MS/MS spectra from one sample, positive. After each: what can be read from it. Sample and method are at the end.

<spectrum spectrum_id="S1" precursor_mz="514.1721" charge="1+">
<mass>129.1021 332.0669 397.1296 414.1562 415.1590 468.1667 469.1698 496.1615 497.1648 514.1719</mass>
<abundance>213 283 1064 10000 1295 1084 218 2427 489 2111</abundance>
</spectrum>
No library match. Formula: undetermined. Precursor loses H2O to 496.1615, CH2O2 to 468.1667. Eluted at 1.5 min.

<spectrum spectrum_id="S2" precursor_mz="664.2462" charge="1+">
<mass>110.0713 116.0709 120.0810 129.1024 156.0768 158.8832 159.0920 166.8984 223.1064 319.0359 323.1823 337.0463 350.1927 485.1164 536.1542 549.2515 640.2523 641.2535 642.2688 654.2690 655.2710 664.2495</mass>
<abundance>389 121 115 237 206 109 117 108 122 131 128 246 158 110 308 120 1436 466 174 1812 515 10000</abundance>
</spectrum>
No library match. Formula: undetermined. Fragments with one fitting formula: 159.0920 C10H11N2+, 156.0768 C6H10N3O2+, 129.1024 C6H13N2O+, 120.0810 C8H10N+, 116.0709 C5H10NO2+, 110.0713 C5H8N3+. Often a marker: 110.0713 (histidine immonium); isomers are possible. Eluted at 2.0 min.

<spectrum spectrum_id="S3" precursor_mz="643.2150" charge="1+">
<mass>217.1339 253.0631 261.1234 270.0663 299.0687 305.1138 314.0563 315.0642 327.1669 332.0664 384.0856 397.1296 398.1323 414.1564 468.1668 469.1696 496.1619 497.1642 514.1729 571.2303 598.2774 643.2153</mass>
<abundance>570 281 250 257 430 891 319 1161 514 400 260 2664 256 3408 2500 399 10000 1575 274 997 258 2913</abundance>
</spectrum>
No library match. Formula: undetermined. Eluted at 1.6 min.

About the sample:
Organism: Streptomyces sp.
Instrument: Q Exactive
Method: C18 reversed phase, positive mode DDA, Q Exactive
Extract: methanol
Material: culture extract
Medium: ISP-2 agar
Time: 14 days
Title: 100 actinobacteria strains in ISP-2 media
